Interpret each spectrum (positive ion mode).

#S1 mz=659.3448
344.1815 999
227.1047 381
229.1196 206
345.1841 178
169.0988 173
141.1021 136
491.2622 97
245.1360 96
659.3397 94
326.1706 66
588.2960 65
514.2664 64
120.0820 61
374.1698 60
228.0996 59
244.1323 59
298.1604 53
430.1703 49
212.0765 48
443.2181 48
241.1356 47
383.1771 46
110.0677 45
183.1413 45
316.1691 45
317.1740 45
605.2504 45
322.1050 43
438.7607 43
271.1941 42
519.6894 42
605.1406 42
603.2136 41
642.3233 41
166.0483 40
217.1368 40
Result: Ion C32H47N6O9+, likely [M+H]+ of C32H46N6O9; structure open. Likely class: Carboxylic acids and derivatives. A better scan would help confirm this. (p = 0.92). Observed at 2.6 min.
Ranked candidates for C32H46N6O9 [M+H]+: CC(N)C(=O)N1CCCC1C(=O)NC(Cc1ccccc1)C(=O)N1CCCC1C(=O)NC(CCC(=O)O)C(=O)NC(C(=O)O)C(C)C (in silico) 0.20; none of these 0.80

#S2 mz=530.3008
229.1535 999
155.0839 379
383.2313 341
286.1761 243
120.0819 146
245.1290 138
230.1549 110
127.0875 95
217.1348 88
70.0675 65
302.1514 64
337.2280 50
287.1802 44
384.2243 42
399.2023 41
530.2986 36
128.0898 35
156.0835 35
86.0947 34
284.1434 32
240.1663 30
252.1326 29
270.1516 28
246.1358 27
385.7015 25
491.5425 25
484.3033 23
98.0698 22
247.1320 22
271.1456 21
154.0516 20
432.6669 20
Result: Tentatively CCC(C)C(NC(=O)C1CCCN1C(=O)CNC(=O)C1CCCN1C(=O)C(N)Cc1ccccc1)C(=O)O or a related isomer (C27H39N5O6, [M+H]+). (p = 0.52). Observed at 2.6 min.
Ranked candidates for C27H39N5O6 [M+H]+: CCC(C)C(NC(=O)C1CCCN1C(=O)CNC(=O)C1CCCN1C(=O)C(N)Cc1ccccc1)C(=O)O 0.36; CC(C)CC(NC(=O)C1CCCN1C(=O)CNC(=O)C1CCCN1C(=O)C(N)Cc1ccccc1)C(=O)O (in silico) 0.08; CCC(C)C(NC(=O)C1CCCN1C(=O)C(Cc1ccccc1)NC(=O)C1CCCN1C(=O)CN)C(=O)O 0.04; none of these 0.52

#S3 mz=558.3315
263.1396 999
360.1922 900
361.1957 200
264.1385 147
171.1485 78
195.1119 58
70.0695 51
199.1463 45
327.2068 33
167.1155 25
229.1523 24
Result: [M+H]+ of C29H43N5O6; probably CC(C)C(N)C(=O)NC(C(=O)N1CCCC1C(=O)N1CCCC1C(=O)NC(Cc1ccccc1)C(=O)O)C(C)C or a near isomer. Likely class: Polypeptides. (p = 0.79). Observed at 2.7 min.
Ranked candidates for C29H43N5O6 [M+H]+: CC(C)C(N)C(=O)NC(C(=O)N1CCCC1C(=O)N1CCCC1C(=O)NC(Cc1ccccc1)C(=O)O)C(C)C 0.79; none of these 0.21

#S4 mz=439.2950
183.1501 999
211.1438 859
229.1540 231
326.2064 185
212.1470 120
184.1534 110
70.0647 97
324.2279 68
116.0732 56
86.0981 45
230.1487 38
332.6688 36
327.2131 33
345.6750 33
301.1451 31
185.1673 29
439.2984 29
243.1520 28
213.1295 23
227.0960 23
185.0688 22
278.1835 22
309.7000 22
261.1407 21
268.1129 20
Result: Ion C22H39N4O5+, likely [M+H]+ of C22H38N4O5; structure open. Likely class: Polypeptides. A better scan would help confirm this. (p = 0.93). Observed at 2.7 min.
Ranked candidates for C22H38N4O5 [M+H]+: CCC(C)C(N)C(=O)N1CCCC1C(=O)NC(CC(C)C)C(=O)N1CCCC1C(=O)O (in silico) 0.06; CC(C)CC(N)C(=O)N1CCCC1C(=O)NC(CC(C)C)C(=O)N1CCCC1C(=O)O (in silico) 0.06; CCC(C)C(NC(=O)C1CCCN1C(=O)C(N)CC(C)C)C(=O)N1CCCC1C(=O)O (in silico) 0.04; none of these 0.84

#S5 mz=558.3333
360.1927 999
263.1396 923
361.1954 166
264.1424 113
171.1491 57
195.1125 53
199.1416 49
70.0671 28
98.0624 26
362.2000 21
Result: [M+H]+ of C29H43N5O6; probably CC(C)C(N)C(=O)NC(C(=O)N1CCCC1C(=O)N1CCCC1C(=O)NC(Cc1ccccc1)C(=O)O)C(C)C or a near isomer. Likely class: Polypeptides. (p = 0.79). Observed at 2.7 min.
Ranked candidates for C29H43N5O6 [M+H]+: CC(C)C(N)C(=O)NC(C(=O)N1CCCC1C(=O)N1CCCC1C(=O)NC(Cc1ccccc1)C(=O)O)C(C)C 0.79; none of these 0.21

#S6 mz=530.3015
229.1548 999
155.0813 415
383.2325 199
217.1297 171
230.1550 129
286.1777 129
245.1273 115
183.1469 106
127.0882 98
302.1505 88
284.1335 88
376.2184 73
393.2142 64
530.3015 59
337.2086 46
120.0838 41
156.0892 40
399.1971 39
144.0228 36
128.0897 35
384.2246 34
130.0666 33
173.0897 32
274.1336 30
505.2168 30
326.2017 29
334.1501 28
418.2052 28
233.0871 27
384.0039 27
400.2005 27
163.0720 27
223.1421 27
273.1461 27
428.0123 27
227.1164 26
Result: Tentatively CCC(C)C(NC(=O)C1CCCN1C(=O)CNC(=O)C1CCCN1C(=O)C(N)Cc1ccccc1)C(=O)O or a related isomer (C27H39N5O6, [M+H]+). Likely class: Polypeptides. (p = 0.52). Observed at 2.7 min.
Ranked candidates for C27H39N5O6 [M+H]+: CCC(C)C(NC(=O)C1CCCN1C(=O)CNC(=O)C1CCCN1C(=O)C(N)Cc1ccccc1)C(=O)O 0.36; CC(C)CC(NC(=O)C1CCCN1C(=O)CNC(=O)C1CCCN1C(=O)C(N)Cc1ccccc1)C(=O)O (in silico) 0.08; CCC(C)C(NC(=O)C1CCCN1C(=O)C(Cc1ccccc1)NC(=O)C1CCCN1C(=O)CN)C(=O)O 0.04; none of these 0.52

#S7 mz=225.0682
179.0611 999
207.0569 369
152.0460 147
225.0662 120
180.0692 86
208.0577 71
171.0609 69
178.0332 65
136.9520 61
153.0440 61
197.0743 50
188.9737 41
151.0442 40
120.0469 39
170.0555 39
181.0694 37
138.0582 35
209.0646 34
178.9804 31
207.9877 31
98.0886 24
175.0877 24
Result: Neutral losses: H2O to 207.0569, CH2O2 to 179.0611. C13H8N2O2, seen as [M+H]+; assigned to phenazine-1-carboxylic acid, O=C(O)c1cccc2nc3ccccc3nc12. Likely class: Diazanaphthalenes. A better scan would help confirm this. (p = 0.93). Observed at 2.7 min.
Ranked candidates for C13H8N2O2 [M+H]+: phenazine-1-carboxylic acid, O=C(O)c1cccc2nc3ccccc3nc12 0.93; none of these 0.07

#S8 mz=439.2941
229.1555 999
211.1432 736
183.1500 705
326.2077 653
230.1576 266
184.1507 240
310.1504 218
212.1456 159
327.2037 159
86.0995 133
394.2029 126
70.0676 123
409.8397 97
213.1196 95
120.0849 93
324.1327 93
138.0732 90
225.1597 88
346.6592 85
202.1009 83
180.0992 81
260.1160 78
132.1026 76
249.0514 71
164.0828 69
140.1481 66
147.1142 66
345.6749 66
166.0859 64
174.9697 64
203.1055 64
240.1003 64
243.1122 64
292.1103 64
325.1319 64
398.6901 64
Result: Best ion formula, uncertain: C22H39N4O5+. (p = 0.57). Observed at 2.8 min.
Ranked candidates for C22H38N4O5 [M+H]+: CC(C)CC(N)C(=O)N1CCCC1C(=O)N1CCCC1C(=O)NC(CC(C)C)C(=O)O 0.06; CCC(C)C(N)C(=O)N1CCCC1C(=O)N1CCCC1C(=O)NC(C(=O)O)C(C)CC (in silico) 0.04; none of these 0.90

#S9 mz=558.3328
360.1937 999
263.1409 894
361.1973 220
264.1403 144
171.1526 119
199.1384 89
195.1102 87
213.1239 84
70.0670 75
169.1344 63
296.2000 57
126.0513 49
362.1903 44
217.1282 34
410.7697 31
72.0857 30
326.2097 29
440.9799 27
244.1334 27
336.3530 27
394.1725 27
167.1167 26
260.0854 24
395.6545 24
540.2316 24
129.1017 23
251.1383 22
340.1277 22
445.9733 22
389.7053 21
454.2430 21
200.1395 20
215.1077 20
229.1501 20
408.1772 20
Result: [M+H]+ of C29H43N5O6; probably CC(C)C(N)C(=O)NC(C(=O)N1CCCC1C(=O)N1CCCC1C(=O)NC(Cc1ccccc1)C(=O)O)C(C)C or a near isomer. Likely class: Polypeptides. (p = 0.76). Observed at 2.8 min.
Ranked candidates for C29H43N5O6 [M+H]+: CC(C)C(N)C(=O)NC(C(=O)N1CCCC1C(=O)N1CCCC1C(=O)NC(Cc1ccccc1)C(=O)O)C(C)C 0.76; none of these 0.24

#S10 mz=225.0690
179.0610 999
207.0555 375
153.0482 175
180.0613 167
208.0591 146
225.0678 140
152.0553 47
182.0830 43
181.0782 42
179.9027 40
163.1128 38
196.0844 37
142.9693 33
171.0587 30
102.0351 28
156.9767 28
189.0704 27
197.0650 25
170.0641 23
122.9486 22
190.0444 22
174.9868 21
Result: Neutral losses: CH2O2 to 179.0610. C13H8N2O2, seen as [M+H]+; assigned to phenazine-1-carboxylic acid, O=C(O)c1cccc2nc3ccccc3nc12. Likely class: Diazanaphthalenes. A better scan would help confirm this. (p = 0.93). Observed at 2.8 min.
Ranked candidates for C13H8N2O2 [M+H]+: phenazine-1-carboxylic acid, O=C(O)c1cccc2nc3ccccc3nc12 0.93; none of these 0.07

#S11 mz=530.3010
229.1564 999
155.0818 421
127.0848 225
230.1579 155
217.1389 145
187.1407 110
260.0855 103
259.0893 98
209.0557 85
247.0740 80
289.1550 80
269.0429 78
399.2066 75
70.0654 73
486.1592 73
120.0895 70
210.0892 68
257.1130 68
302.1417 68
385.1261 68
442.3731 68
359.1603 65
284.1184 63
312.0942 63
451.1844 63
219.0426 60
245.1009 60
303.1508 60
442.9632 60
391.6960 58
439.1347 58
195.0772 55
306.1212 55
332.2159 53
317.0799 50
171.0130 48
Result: Tentatively CCC(C)C(NC(=O)C1CCCN1C(=O)CNC(=O)C1CCCN1C(=O)C(N)Cc1ccccc1)C(=O)O or a related isomer (C27H39N5O6, [M+H]+). Likely class: Polypeptides. A better scan would help confirm this. (p = 0.52). Observed at 3.0 min.
Ranked candidates for C27H39N5O6 [M+H]+: CCC(C)C(NC(=O)C1CCCN1C(=O)CNC(=O)C1CCCN1C(=O)C(N)Cc1ccccc1)C(=O)O 0.33; CC(C)CC(NC(=O)C1CCCN1C(=O)CNC(=O)C1CCCN1C(=O)C(N)Cc1ccccc1)C(=O)O (in silico) 0.07; CCC(C)C(NC(=O)C1CCCN1C(=O)C(Cc1ccccc1)NC(=O)C1CCCN1C(=O)CN)C(=O)O 0.03; none of these 0.57

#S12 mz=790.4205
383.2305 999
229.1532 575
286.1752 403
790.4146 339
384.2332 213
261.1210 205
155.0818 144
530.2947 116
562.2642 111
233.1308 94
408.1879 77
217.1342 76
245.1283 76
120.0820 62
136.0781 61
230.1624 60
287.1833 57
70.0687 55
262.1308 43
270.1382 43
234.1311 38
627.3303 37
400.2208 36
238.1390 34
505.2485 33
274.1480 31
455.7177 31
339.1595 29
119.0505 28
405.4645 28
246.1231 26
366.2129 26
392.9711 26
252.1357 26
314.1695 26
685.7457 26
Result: [M+H]+ of C41H55N7O9; probably CCC(C)C(NC(=O)C1CCCN1C(=O)CNC(=O)C1CCCN1C(=O)C(Cc1ccccc1)NC(=O)C1CCCN1C(=O)C(N)Cc1ccc(O)cc1)C(=O)O or a near isomer. (p = 0.71). Observed at 3.0 min.
Ranked candidates for C41H55N7O9 [M+H]+: CCC(C)C(NC(=O)C1CCCN1C(=O)CNC(=O)C1CCCN1C(=O)C(Cc1ccccc1)NC(=O)C1CCCN1C(=O)C(N)Cc1ccc(O)cc1)C(=O)O 0.71; none of these 0.29

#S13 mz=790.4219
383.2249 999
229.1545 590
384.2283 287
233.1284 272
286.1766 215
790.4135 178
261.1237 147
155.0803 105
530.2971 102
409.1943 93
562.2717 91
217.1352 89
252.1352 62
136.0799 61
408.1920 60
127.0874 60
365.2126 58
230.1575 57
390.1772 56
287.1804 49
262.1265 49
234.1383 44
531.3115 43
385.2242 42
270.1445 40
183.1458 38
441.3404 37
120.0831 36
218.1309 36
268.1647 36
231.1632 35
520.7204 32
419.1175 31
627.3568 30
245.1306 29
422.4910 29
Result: [M+H]+ of C41H55N7O9; probably CCC(C)C(NC(=O)C1CCCN1C(=O)CNC(=O)C1CCCN1C(=O)C(Cc1ccccc1)NC(=O)C1CCCN1C(=O)C(N)Cc1ccc(O)cc1)C(=O)O or a near isomer. (p = 0.71). Observed at 3.0 min.
Ranked candidates for C41H55N7O9 [M+H]+: CCC(C)C(NC(=O)C1CCCN1C(=O)CNC(=O)C1CCCN1C(=O)C(Cc1ccccc1)NC(=O)C1CCCN1C(=O)C(N)Cc1ccc(O)cc1)C(=O)O 0.71; none of these 0.29

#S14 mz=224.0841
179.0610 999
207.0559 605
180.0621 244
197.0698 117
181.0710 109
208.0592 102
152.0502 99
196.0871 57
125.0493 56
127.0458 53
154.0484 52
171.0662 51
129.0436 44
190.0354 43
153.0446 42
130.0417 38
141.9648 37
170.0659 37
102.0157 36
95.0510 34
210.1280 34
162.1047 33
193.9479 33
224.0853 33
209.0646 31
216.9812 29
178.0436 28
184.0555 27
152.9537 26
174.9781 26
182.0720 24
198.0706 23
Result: Neutral losses: NH3 to 207.0559, CH3NO to 179.0610. [M+H]+ of C13H9N3O, probably phenazine-1-carboxamide, NC(=O)c1cccc2nc3ccccc3nc12. Likely class: Diazanaphthalenes. A better scan would help confirm this. (p = 0.84). Observed at 3.1 min.
Ranked candidates for C13H9N3O [M+H]+: phenazine-1-carboxamide, NC(=O)c1cccc2nc3ccccc3nc12 0.84; none of these 0.16

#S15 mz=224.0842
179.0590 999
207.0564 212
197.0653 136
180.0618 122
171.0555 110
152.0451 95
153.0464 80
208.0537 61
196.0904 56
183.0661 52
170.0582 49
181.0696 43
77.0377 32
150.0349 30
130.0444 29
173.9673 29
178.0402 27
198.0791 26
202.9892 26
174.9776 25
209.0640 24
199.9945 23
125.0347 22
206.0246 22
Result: Neutral losses: NH3 to 207.0564. [M+H]+ of C13H9N3O, probably phenazine-1-carboxamide, NC(=O)c1cccc2nc3ccccc3nc12. Likely class: Diazanaphthalenes. A better scan would help confirm this. (p = 0.84). Observed at 3.1 min.
Ranked candidates for C13H9N3O [M+H]+: phenazine-1-carboxamide, NC(=O)c1cccc2nc3ccccc3nc12 0.84; none of these 0.16

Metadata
Species: Pseudomonas aeruginosa
Mass spectrometer: microTOF LC
Study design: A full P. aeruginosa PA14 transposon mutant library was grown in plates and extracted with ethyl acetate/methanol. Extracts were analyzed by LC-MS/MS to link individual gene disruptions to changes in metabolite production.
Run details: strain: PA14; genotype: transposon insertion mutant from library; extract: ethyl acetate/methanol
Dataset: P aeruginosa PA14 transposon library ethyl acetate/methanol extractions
